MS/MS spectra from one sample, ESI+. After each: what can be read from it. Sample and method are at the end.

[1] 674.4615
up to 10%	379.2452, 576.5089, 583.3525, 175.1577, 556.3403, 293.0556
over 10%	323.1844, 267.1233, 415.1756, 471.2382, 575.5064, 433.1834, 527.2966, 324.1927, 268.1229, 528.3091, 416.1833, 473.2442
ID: Tentative composition C39H64NO8+. This ion alone may not settle the call. RT = 494 s.
Assigned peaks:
  267.1233: C14H19O5+
  323.1844: C18H27O5+
  324.1927: C18H28O5+•
  416.1833: C23H28O7+•
  433.1834: C23H29O8+
  528.3091: C31H44O7+•

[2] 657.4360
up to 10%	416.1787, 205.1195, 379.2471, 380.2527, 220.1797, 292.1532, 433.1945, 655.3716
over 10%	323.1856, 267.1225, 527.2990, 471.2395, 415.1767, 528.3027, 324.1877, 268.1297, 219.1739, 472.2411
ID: Tentatively CC(C)(C)c1cc(CCC(=O)OCC(CO)(CO)COC(=O)CCc2cc(C(C)(C)C)c(O)c(C(C)(C)C)c2)cc(C(C)(C)C)c1O (C39H60O8, [M+H]+). Likely class: Benzene and substituted derivatives. RT = 493 s.
Structure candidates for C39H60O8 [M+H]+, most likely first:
  CC(C)(C)c1cc(CCC(=O)OCC(CO)(CO)COC(=O)CCc2cc(C(C)(C)C)c(O)c(C(C)(C)C)c2)cc(C(C)(C)C)c1O: 0.61
  CC(C)(C)c1cc(CCC(=O)OCC(C)(COC(=O)CCc2cc(C(C)(C)C)c(O)c(C(C)(C)C)c2)C(O)O)cc(C(C)(C)C)c1O: 0.07
  something else: 0.32
Assigned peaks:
  219.1739: C15H23O+
  267.1225: C14H19O5+
  268.1297: C14H20O5+•
  323.1856: C18H27O5+
  379.2471: C22H35O5+
  415.1767: C23H27O7+
  471.2395: C27H35O7+ loss of C12H26O
  527.2990: C31H43O7+ loss of C8H18O

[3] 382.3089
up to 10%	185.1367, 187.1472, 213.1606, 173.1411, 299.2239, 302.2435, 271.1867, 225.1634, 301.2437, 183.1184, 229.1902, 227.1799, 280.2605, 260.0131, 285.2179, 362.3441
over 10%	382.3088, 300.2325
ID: Composition C26H40NO+; not identified further. This scan alone may not settle the call. RT = 496 s

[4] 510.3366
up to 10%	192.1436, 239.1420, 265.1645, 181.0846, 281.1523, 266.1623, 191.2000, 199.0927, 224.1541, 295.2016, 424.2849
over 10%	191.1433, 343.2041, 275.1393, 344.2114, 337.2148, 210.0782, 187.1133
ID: Ion C35H44NO2+, likely [M+NH4]+ of C35H40O2; structure open. This scan alone may not settle the call. RT = 495 s.
Assigned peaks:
  191.1433: C13H19O+
  239.1420: C17H19O+
  281.1523: C19H21O2+
  337.2148: C23H29O2+ loss of C12H15N
  343.2041: C25H27O+ loss of C10H17NO

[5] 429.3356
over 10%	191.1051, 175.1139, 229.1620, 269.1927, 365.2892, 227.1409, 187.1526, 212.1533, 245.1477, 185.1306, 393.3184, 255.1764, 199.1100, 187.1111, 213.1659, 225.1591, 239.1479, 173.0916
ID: Tentative composition C28H45O3+. Much of the strong signal is not assigned to this ion. RT = 489 s

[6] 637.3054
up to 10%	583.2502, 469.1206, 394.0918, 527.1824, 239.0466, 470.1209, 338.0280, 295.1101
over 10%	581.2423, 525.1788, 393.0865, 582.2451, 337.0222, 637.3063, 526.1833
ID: Tentative composition C33H51O8P2+. RT = 499 s.
Structure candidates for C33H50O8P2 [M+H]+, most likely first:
  CC(C)(C)c1ccc(OP2(=O)OCC3(CO2)COP(=O)(Oc2ccc(C(C)(C)C)cc2C(C)(C)C)OC3)c(C(C)(C)C)c1: 0.47
  something else: 0.53
Assigned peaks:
  337.0222: C11H15O8P2+
  393.0865: C15H23O8P2+
  525.1788: C25H35O8P2+ loss of C8H16
  581.2423: C29H43O8P2+ loss of C4H8
  637.3063: precursor

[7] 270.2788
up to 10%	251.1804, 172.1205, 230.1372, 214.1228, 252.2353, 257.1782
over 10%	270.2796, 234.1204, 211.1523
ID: Tentative composition C17H36NO+. This scan alone may not settle the call. RT = 486 s

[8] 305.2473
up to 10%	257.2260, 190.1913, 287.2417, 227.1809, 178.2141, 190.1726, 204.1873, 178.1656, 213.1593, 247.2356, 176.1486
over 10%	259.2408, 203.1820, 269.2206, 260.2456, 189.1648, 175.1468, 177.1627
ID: Tentative composition C20H33O2+. This spectrum alone may not be enough to confirm it. RT = 492 s.
Structure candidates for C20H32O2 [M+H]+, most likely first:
  8(14)-Abietenic acid, CC(C)C1C=C2CCC3C(C)(C(=O)O)CCCC3(C)C2CC1: 0.22
  Dihydroisopimaric acid, CCC1(C)CCC2C(=CCC3C(C)(C(=O)O)CCCC23C)C1: 0.06
  something else: 0.72
Assigned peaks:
  177.1627: C13H21+ loss of C7H12O2
  257.2260: C19H29+ loss of CH4O2
  259.2408: C19H31+ loss of CH2O2

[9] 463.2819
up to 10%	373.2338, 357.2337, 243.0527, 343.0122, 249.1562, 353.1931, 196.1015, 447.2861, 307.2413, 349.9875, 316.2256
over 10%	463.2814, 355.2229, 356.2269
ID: Ion C28H40NaO4+, likely [M+Na]+ of C28H40O4; structure open. RT = 498 s.
Structure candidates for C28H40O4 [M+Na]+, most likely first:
  Jiangxienone, CC(C)C(C)C=CC(C)C1CCC2C(=CC(=O)OC3(C)CCC=CC3=O)C(=O)CCC21C: 0.48
  something else: 0.52
Assigned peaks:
  355.2229: C21H32NaO3+ loss of C7H8O
  373.2338: C21H34NaO4+ loss of C7H6
  463.2814: precursor

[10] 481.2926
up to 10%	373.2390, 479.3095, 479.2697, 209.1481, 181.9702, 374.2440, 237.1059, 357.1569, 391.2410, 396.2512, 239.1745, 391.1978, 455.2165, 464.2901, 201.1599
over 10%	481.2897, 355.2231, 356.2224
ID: Ion C28H42NaO5+, likely [M+Na]+ of C28H42O5; structure open. This scan alone may not settle the call. RT = 465 s.
Structure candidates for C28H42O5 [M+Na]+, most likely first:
  Chaxine B, CC(C)C(C)C=CC(C)C1CCC2C(=CC(=O)OC3(C)CCC(O)CC3=O)C(=O)CCC21C: 0.30
  CC(C)C(C)C=CC(C)C1CCC2C(=CC(=O)OC3CCC(C)(O)C(=O)C3)C(=O)CCC21C: 0.03
  something else: 0.67
Assigned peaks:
  355.2231: C21H32NaO3+ loss of C7H10O2
  481.2897: precursor

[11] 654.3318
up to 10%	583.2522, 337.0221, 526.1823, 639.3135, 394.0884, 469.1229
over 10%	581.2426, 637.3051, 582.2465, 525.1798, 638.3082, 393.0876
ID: Tentative composition C33H54NO8P2+. This spectrum alone may not be enough to confirm it. RT = 500 s.
Structure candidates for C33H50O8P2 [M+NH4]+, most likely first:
  CC(C)(C)c1ccc(OP2(=O)OCC3(CO2)COP(=O)(Oc2ccc(C(C)(C)C)cc2C(C)(C)C)OC3)c(C(C)(C)C)c1: 0.34
  something else: 0.66
Assigned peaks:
  337.0221: C11H15O8P2+
  393.0876: C15H23O8P2+
  525.1798: C25H35O8P2+ loss of C8H19N
  581.2426: C29H43O8P2+ loss of C4H11N
  637.3051: C33H51O8P2+ loss of NH3

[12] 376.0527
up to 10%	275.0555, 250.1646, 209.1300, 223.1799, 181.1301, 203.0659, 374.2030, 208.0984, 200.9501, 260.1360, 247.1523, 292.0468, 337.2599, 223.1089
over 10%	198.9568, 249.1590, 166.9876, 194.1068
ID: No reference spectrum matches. No confident formula. RT = 484 s

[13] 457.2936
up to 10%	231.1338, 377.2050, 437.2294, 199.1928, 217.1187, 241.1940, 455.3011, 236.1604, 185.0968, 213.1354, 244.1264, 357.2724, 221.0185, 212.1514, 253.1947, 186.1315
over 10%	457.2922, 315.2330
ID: Tentative composition C28H41O5+. RT = 466 s

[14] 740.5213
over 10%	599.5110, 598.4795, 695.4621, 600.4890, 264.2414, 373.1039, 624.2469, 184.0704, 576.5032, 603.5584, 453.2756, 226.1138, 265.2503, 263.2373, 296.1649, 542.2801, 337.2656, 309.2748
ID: Composition C41H75NO8P+; not identified further. RT = 473 s

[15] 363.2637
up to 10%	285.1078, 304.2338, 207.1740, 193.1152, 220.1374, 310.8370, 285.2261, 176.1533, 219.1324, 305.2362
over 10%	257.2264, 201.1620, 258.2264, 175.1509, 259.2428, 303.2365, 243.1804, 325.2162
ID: Ion C21H35N2O3+, likely [M+H]+ of C21H34N2O3; structure open. RT = 470 s.
Assigned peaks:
  207.1740: C14H23O+ loss of C7H12N2O2
  257.2264: C19H29+ loss of C2H6N2O3
  259.2428: C19H31+ loss of C2H4N2O3

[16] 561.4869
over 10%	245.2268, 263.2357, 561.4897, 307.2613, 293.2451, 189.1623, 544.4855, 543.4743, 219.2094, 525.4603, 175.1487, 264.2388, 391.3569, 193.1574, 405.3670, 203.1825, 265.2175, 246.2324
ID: Composition C36H65O4+; not identified further. This scan alone may not settle the call. RT = 488 s.
Assigned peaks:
  175.1487: C13H19+
  245.2268: C18H29+
  263.2357: C18H31O+
  391.3569: C26H47O2+ loss of C10H18O2
  543.4743: C36H63O3+ loss of H2O
  544.4855: C36H64O3+•
  561.4897: precursor

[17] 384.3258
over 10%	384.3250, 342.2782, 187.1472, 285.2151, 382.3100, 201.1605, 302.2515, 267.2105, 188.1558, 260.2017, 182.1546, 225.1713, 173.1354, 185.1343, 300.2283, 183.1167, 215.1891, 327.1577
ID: Tentative composition C26H42NO+. RT = 497 s

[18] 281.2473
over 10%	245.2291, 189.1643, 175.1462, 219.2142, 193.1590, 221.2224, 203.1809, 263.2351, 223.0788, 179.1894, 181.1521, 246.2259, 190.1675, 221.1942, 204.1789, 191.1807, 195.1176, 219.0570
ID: Ion C18H33O2+, likely [M+H]+ of C18H32O2; structure open. Much of the strong signal is not assigned to this ion. RT = 487 s

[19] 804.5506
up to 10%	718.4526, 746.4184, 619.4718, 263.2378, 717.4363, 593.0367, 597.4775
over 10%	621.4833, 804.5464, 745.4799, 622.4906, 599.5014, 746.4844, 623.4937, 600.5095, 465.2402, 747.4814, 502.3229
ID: A weak lead: PC 36:4, C44H80NO8P, [M+Na]+. RT = 474 s.
Assigned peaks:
  263.2378: C18H31O+
  465.2402: C25H38O6P+
  622.4906: C35H70NNaO4P+ loss of C9H10O4
  745.4799: C41H71NaO8P+ loss of C3H9N
  804.5464: precursor

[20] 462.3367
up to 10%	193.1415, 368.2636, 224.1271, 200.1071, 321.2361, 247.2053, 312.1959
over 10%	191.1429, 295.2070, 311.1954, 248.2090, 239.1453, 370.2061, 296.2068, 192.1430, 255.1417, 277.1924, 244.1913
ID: Tentative composition C31H44NO2+. RT = 501 s

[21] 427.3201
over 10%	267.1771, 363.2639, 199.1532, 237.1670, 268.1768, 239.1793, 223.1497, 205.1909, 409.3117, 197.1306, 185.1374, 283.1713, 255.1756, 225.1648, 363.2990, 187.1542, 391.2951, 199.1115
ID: Tentative composition C28H43O3+. Much of the strong signal is not assigned to this ion. RT = 466 s

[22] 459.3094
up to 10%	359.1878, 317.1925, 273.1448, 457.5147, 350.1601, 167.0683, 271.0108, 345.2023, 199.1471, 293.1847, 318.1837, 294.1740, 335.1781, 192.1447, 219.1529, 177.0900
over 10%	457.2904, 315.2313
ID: Tentative composition C28H43O5+. This ion alone may not settle the call. RT = 465 s

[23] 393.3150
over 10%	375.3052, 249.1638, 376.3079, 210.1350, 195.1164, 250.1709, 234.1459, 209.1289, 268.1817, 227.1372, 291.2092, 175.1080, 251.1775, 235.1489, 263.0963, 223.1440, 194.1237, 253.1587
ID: Tentative composition C28H41O+. RT = 485 s.
Structure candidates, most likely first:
  Citreoanthrasteroide B, Cc1c2c(cc3c1CC(O)CC3)C1CCC(C(C)C=CC(C)C(C)C)C1(C)C=C2 as [M+H]+: 0.09
  5beta,6beta-epoxy-ergosta-8(14),22-diene-3beta,7beta-diol, CC(C)C(C)C=CC(C)C1CCC2=C3C(O)C4OC45CC(O)CCC5(C)C3CCC21C as [M+H-2H2O]+: 0.07
  ergosta-7,9(11),22-trien-3beta,5beta,6beta-triol, CC(C)C(C)C=CC(C)C1CCC2C3=CC(O)C4(O)CC(O)CCC4(C)C3=CCC21C as [M+H-2H2O]+: 0.05
  something else: 0.79
Assigned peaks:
  195.1164: C15H15+ loss of C13H26O
  249.1638: C19H21+ loss of C9H20O
  250.1709: C19H22+•
  253.1587: C18H21O+ loss of C10H20
  268.1817: C19H24O+•
  291.2092: C22H27+ loss of C6H14O
  375.3052: C28H39+ loss of H2O

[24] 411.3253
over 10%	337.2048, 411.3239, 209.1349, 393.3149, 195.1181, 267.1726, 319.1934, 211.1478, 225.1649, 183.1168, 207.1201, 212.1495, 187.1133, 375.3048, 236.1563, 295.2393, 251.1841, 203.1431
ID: Tentative composition C28H43O2+. Much of the strong signal is not assigned to this ion. RT = 481 s

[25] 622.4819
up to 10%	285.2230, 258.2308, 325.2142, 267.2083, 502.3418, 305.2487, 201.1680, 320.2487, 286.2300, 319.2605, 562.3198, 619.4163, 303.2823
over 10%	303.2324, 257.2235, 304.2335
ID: Tentative composition C40H64NO4+. This scan alone may not settle the call. RT = 470 s.
Assigned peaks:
  303.2324: C20H31O2+

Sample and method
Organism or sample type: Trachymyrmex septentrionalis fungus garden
MS platform: maXis
Study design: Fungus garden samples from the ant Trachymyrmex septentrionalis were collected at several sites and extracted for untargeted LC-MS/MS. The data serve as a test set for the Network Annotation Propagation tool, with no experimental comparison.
Method: C18 reversed phase, ESI, maXis Q-TOF
Material: fungus garden
Extract: dichloromethane/methanol
Dataset: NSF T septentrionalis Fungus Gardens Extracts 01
